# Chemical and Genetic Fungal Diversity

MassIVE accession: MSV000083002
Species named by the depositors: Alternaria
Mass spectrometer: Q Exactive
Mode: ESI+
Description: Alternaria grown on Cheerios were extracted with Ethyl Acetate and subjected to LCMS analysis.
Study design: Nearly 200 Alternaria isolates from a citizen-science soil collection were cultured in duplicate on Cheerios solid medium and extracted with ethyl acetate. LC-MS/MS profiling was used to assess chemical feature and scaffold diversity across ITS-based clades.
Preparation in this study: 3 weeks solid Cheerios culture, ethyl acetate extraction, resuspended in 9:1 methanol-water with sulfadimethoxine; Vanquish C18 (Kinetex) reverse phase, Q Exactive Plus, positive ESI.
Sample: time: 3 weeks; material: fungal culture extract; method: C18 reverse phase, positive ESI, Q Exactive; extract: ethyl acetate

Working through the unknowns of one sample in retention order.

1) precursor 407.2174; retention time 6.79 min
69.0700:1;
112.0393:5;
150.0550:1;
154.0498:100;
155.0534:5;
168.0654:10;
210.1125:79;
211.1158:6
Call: Small ions: 168.0654 C8H10NO3+, 154.0498 C7H8NO3+. Formula: undetermined. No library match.

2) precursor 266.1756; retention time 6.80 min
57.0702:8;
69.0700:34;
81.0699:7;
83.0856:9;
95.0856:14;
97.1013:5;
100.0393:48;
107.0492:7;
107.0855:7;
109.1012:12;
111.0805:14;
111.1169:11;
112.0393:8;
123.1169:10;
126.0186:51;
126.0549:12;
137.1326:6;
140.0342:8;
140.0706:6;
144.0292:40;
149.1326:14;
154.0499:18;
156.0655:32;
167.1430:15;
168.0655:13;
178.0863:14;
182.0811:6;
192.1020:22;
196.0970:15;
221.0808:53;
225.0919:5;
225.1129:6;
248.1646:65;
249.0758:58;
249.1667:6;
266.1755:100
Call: C15H24NO3+; most likely C15H23NO3 as [M+H]+. No structure assigned. (p = 0.79).
Peak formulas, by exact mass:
  57.0702: C4H9+
  69.0700: C5H9+
  81.0699: C6H9+
  83.0856: C6H11+
  95.0856: C7H11+
  97.1013: C7H13+
  100.0393: C4H6NO2+
  107.0492: C7H7O+
  107.0855: C8H11+
  109.1012: C8H13+
  111.0805: C7H11O+
  111.1169: C8H15+
  112.0393: C5H6NO2+
  123.1169: C9H15+
  126.0186: C5H4NO3+
  126.0549: C6H8NO2+
  137.1326: C10H17+
  140.0342: C6H6NO3+
  140.0706: C7H10NO2+
  149.1326: C11H17+
  154.0499: C7H8NO3+
  156.0655: C7H10NO3+
  167.1430: C11H19O+ (loss of C4H5NO2)
  168.0655: C8H10NO3+ (loss of C7H14)
  178.0863: C10H12NO2+ (loss of C5H12O)
  182.0811: C9H12NO3+ (loss of C6H12)
  192.1020: C11H14NO2+ (loss of C4H10O)
  196.0970: C10H14NO3+ (loss of C5H10)
  248.1646: C15H22NO2+ (loss of H2O)
  266.1755: precursor

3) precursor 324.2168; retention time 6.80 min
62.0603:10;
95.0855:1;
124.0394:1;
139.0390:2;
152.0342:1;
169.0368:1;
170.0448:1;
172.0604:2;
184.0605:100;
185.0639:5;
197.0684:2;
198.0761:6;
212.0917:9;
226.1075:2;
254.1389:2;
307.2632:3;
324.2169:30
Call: Best ion formula, uncertain: C18H30NO4+. (p = 0.80).
Peak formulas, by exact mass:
  62.0603: C2H8NO+
  184.0605: C8H10NO4+
  198.0761: C9H12NO4+
  212.0917: C10H14NO4+
  324.2169: precursor

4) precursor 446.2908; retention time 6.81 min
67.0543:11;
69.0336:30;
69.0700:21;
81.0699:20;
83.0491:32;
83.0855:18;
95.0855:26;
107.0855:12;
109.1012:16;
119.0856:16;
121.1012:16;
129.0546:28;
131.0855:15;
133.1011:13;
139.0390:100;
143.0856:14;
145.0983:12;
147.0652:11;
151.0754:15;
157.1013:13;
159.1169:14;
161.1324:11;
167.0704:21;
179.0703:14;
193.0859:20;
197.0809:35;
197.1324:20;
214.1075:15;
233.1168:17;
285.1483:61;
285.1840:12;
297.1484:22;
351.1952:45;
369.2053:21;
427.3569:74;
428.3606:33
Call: Best ion formula, uncertain: C26H40NO5+. (p = 0.53).
Peak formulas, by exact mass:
  67.0543: C5H7+
  69.0336: C4H5O+
  69.0700: C5H9+
  81.0699: C6H9+
  83.0491: C5H7O+
  83.0855: C6H11+
  95.0855: C7H11+
  107.0855: C8H11+
  109.1012: C8H13+
  119.0856: C9H11+
  121.1012: C9H13+
  129.0546: C6H9O3+
  131.0855: C10H11+
  133.1011: C10H13+
  139.0390: C7H7O3+
  143.0856: C11H11+
  147.0652: C6H11O4+
  151.0754: C9H11O2+
  157.1013: C12H13+
  159.1169: C12H15+
  161.1324: C12H17+
  167.0704: C9H11O3+
  179.0703: C10H11O3+
  193.0859: C11H13O3+
  197.0809: C10H13O4+
  197.1324: C15H17+
  214.1075: C10H16NO4+
  233.1168: C14H17O3+
  285.1483: C18H21O3+
  285.1840: C19H25O2+
  351.1952: C23H27O3+ (loss of C3H13NO2)
  369.2053: C23H29O4+ (loss of C3H11NO)

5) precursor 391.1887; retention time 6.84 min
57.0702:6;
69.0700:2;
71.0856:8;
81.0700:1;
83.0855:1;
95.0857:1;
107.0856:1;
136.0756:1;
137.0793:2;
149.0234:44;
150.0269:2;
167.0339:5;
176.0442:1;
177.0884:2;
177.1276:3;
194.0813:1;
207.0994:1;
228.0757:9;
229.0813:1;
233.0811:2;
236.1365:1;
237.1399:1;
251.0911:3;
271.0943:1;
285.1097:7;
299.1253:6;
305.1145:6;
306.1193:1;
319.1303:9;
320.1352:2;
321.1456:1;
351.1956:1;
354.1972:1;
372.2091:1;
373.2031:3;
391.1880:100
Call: Best ion formula, uncertain: C23H28NaO4+. Another ion of the same compound would help confirm this. (p = 0.52).
Peak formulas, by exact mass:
  57.0702: C4H9+
  69.0700: C5H9+
  71.0856: C5H11+
  149.0234: C8H5O3+
  167.0339: C8H7O4+
  177.1276: C12H17O+
  228.0757: C12H13NaO3+•
  233.0811: C13H13O4+
  285.1097: C15H18NaO4+
  299.1253: C16H20NaO4+ (loss of C7H8)
  305.1145: C18H18NaO3+ (loss of C5H10O)
  319.1303: C19H20NaO3+ (loss of C4H8O)
  391.1880: precursor

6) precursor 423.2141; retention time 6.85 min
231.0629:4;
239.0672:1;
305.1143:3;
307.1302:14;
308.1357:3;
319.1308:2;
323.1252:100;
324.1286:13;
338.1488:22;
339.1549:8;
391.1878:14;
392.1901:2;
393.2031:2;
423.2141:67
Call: Best ion formula, uncertain: C24H32NaO5+. (p = 0.51).
Peak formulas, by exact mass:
  231.0629: C11H12NaO4+
  307.1302: C18H20NaO3+
  323.1252: C18H20NaO4+
  338.1488: C19H23NaO4+•
  391.1878: C23H28NaO4+ (loss of CH4O)
  423.2141: precursor

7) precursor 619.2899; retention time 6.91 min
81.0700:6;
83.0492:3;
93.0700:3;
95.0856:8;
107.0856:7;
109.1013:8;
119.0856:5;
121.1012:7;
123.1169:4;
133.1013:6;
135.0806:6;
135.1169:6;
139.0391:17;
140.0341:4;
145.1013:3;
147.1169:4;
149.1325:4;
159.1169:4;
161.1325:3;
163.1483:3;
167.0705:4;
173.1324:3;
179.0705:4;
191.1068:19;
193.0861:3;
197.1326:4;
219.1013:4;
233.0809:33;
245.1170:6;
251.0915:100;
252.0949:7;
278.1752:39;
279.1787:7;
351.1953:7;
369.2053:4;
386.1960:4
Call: Small ions: 139.0391 C7H7O3+, 135.1169 C10H15+, 135.0806 C9H11O+, 133.1013 C10H13+, 121.1012 C9H13+, 109.1013 C8H13+, 107.0856 C8H11+, 95.0856 C7H11+, 81.0700 C6H9+. Formula: undetermined. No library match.

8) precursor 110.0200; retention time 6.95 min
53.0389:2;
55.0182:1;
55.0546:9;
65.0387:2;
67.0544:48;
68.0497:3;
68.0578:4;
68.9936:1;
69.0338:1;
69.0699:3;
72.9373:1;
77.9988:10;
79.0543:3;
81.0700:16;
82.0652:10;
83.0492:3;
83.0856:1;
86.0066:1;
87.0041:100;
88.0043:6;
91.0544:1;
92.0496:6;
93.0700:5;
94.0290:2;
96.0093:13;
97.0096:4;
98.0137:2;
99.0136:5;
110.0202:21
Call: Formula: undetermined. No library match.

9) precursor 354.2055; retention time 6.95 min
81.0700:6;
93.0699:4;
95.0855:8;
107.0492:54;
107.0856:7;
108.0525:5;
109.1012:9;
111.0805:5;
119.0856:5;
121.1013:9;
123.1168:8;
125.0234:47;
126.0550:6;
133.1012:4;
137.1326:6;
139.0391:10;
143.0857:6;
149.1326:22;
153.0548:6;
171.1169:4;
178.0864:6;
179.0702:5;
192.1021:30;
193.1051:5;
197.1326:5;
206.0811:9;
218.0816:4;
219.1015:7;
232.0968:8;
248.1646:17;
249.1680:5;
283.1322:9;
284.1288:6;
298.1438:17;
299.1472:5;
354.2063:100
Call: Neutral losses: C4H8 to 298.1438. Tentative formulas, best first: C22H28NO3+, score 0.75; C14H32N3O5S+, score 0.21. If right, neutral C22H27NO3, [M+H]+. Assuming C22H28NO3+: main product ions: 298.1438 C18H20NO3+, 284.1288 C17H18NO3+, 283.1322 C18H19O3+, 248.1646 C15H22NO2+, 232.0968 C13H14NO3+, 219.1015 C13H15O3+, 218.0816 C12H12NO3+, 206.0811 C11H12NO3+, 197.1326 C15H17+, 192.1021 C11H14NO2+, 179.0702 C10H11O3+, 178.0864 C10H12NO2+, 171.1169 C13H15+, 153.0548 C8H9O3+, 149.1326 C11H17+, 143.0857 C11H11+, 139.0391 C7H7O3+, 137.1326 C10H17+, 133.1012 C10H13+, 126.0550 C6H8NO2+, 125.0234 C6H5O3+, 123.1168 C9H15+, 121.1013 C9H13+, 119.0856 C9H11+, 111.0805 C7H11O+, 109.1012 C8H13+, 107.0856 C8H11+, 107.0492 C7H7O+, 95.0855 C7H11+, 93.0699 C7H9+, 81.0700 C6H9+. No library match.

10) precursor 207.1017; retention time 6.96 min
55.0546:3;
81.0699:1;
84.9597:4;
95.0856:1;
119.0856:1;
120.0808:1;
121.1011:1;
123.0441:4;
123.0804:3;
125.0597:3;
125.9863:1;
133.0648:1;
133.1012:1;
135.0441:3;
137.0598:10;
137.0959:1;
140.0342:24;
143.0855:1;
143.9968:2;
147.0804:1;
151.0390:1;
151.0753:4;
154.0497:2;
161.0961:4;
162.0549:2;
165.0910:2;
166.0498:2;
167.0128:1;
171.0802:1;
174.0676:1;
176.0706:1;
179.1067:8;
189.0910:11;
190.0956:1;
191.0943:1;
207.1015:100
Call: Ion formula C12H15O3+; adduct and structure open. (p = 0.99).
Peak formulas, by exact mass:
  55.0546: C4H7+
  121.1011: C9H13+ (loss of C3H2O3)
  123.0441: C7H7O2+ (loss of C5H8O)
  123.0804: C8H11O+ (loss of C4H4O2)
  125.0597: C7H9O2+ (loss of C5H6O)
  133.0648: C9H9O+ (loss of C3H6O2)
  133.1012: C10H13+ (loss of C2H2O3)
  135.0441: C8H7O2+ (loss of C4H8O)
  137.0598: C8H9O2+ (loss of C4H6O)
  137.0959: C9H13O+ (loss of C3H2O2)
  143.0855: C11H11+ (loss of CH2O2 + H2O)
  147.0804: C10H11O+ (loss of C2H4O2)
  151.0390: C8H7O3+ (loss of C4H8)
  151.0753: C9H11O2+ (loss of C3H4O)
  161.0961: C11H13O+ (loss of CH2O2)
  165.0910: C10H13O2+ (loss of C2H2O)
  171.0802: C12H11O+ (loss of 2 H2O)
  179.1067: C11H15O2+ (loss of CO)
  189.0910: C12H13O2+ (loss of H2O)
  207.1015: precursor

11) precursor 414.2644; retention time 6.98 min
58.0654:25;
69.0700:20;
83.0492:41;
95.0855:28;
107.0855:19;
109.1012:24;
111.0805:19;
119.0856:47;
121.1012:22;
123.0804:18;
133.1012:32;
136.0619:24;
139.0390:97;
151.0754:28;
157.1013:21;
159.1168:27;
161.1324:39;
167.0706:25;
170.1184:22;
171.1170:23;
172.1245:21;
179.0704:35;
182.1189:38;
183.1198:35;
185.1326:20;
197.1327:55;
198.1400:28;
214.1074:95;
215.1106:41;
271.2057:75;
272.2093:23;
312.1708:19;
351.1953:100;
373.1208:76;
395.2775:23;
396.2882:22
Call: Best ion formula, uncertain: C25H36NO4+. (p = 0.68).
Ranked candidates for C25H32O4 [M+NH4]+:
  Melengestrol acetate, C=C1CC2C3C=C(C)C4=CC(=O)CCC4(C)C3CCC2(C)C1(OC(C)=O)C(C)=O, p=0.21
  not listed, p=0.79
Peak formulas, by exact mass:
  58.0654: C3H8N+
  69.0700: C5H9+
  83.0492: C5H7O+
  95.0855: C7H11+
  107.0855: C8H11+
  109.1012: C8H13+
  111.0805: C7H11O+
  119.0856: C9H11+
  121.1012: C9H13+
  123.0804: C8H11O+
  133.1012: C10H13+
  139.0390: C7H7O3+
  151.0754: C9H11O2+
  157.1013: C12H13+
  159.1168: C12H15+
  161.1324: C12H17+
  167.0706: C9H11O3+
  170.1184: C9H16NO2+
  171.1170: C13H15+
  172.1245: C13H16+•
  179.0704: C10H11O3+
  185.1326: C14H17+
  197.1327: C15H17+
  198.1400: C15H18+•
  214.1074: C10H16NO4+
  271.2057: C19H27O+
  351.1953: C23H27O3+ (loss of C2H9NO)

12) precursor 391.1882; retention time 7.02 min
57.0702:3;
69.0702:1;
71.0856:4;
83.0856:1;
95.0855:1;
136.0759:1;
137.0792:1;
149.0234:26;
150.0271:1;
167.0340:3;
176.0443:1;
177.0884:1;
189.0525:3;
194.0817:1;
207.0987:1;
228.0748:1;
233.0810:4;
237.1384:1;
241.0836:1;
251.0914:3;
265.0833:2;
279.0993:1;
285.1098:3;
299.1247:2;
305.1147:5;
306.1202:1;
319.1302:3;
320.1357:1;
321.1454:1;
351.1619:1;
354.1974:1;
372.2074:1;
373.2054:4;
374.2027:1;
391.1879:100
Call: Best ion formula, uncertain: C23H28NaO4+. Another ion of the same compound would help confirm this. (p = 0.76).
Peak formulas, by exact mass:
  57.0702: C4H9+
  71.0856: C5H11+
  149.0234: C8H5O3+
  167.0340: C8H7O4+
  189.0525: C9H10NaO3+
  233.0810: C13H13O4+
  265.0833: C15H14NaO3+
  279.0993: C16H16NaO3+
  285.1098: C15H18NaO4+
  299.1247: C16H20NaO4+ (loss of C7H8)
  305.1147: C18H18NaO3+ (loss of C5H10O)
  319.1302: C19H20NaO3+ (loss of C4H8O)
  391.1879: precursor

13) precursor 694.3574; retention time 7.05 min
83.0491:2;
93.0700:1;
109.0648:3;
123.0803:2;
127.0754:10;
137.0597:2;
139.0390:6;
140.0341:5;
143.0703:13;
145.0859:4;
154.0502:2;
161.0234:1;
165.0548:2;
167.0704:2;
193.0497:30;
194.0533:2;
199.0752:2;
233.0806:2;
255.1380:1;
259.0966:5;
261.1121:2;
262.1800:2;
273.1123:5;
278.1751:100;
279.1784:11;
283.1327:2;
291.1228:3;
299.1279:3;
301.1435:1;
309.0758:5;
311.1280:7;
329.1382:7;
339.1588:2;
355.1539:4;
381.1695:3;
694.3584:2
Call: Small ions: 143.0703 C7H11O3+, 139.0390 C7H7O3+, 127.0754 C7H11O2+. Tentative formulas, best first: C39H52NO10+, score 0.25. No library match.

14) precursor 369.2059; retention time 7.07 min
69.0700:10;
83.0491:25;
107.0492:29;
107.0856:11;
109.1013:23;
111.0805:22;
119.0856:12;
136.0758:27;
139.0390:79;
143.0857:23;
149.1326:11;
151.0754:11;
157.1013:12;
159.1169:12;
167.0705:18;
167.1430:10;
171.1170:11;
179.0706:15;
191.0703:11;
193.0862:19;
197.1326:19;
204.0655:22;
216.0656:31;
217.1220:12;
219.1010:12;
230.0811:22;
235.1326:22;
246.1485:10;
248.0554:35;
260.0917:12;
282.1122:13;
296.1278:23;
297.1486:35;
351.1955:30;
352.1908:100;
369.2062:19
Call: C23H29O4+; most likely C23H28O4 as [M+H]+. No structure assigned. (p = 0.80).
Peak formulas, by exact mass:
  69.0700: C5H9+
  83.0491: C5H7O+
  107.0492: C7H7O+
  107.0856: C8H11+
  109.1013: C8H13+
  111.0805: C7H11O+
  119.0856: C9H11+
  139.0390: C7H7O3+
  143.0857: C11H11+
  149.1326: C11H17+
  151.0754: C9H11O2+
  157.1013: C12H13+
  159.1169: C12H15+
  167.0705: C9H11O3+
  167.1430: C11H19O+
  171.1170: C13H15+
  179.0706: C10H11O3+
  191.0703: C11H11O3+
  193.0862: C11H13O3+
  197.1326: C15H17+
  217.1220: C14H17O2+
  219.1010: C13H15O3+
  235.1326: C14H19O3+
  297.1486: C19H21O3+ (loss of C4H8O)
  351.1955: C23H27O3+ (loss of H2O)
  369.2062: precursor

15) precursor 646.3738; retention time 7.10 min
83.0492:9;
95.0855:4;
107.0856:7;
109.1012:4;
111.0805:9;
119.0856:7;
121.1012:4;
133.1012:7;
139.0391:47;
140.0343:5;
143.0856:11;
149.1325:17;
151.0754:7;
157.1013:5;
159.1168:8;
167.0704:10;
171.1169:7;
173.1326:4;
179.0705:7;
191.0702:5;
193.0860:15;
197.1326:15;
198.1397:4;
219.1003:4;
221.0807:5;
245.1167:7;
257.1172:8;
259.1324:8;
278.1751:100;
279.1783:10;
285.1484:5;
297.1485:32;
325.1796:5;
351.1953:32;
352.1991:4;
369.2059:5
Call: Tentative formulas, best first: C39H52NO7+, score 0.55. If right, neutral C39H51NO7, [M+H]+. Assuming C39H52NO7+: fragment formulas: 369.2059 C23H29O4+, 351.1953 C23H27O3+, 325.1796 C21H25O3+, 297.1485 C19H21O3+, 285.1484 C18H21O3+, 278.1751 C16H24NO3+, 259.1324 C16H19O3+, 257.1172 C16H17O3+, 245.1167 C15H17O3+, 221.0807 C12H13O4+, 197.1326 C15H17+, 193.0860 C11H13O3+, 191.0702 C11H11O3+, 179.0705 C10H11O3+, 171.1169 C13H15+, 167.0704 C9H11O3+, 159.1168 C12H15+, 157.1013 C12H13+, 151.0754 C9H11O2+, 149.1325 C11H17+, 143.0856 C11H11+, 140.0343 C6H6NO3+, 139.0391 C7H7O3+, 133.1012 C10H13+, 121.1012 C9H13+, 119.0856 C9H11+, 111.0805 C7H11O+, 109.1012 C8H13+, 107.0856 C8H11+, 83.0492 C5H7O+. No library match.

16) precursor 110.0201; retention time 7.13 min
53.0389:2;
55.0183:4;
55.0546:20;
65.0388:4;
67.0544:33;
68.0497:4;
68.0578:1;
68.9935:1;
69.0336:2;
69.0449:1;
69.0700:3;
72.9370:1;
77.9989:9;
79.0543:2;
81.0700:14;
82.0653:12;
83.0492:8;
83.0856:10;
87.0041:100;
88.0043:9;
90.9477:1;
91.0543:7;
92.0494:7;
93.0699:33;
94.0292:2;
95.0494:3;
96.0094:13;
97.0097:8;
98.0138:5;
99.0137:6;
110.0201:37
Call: Probably not a sample metabolite as such: magnesium adduct ion, MgC2H4N3O+. A better scan would help confirm this. (p = 0.89)
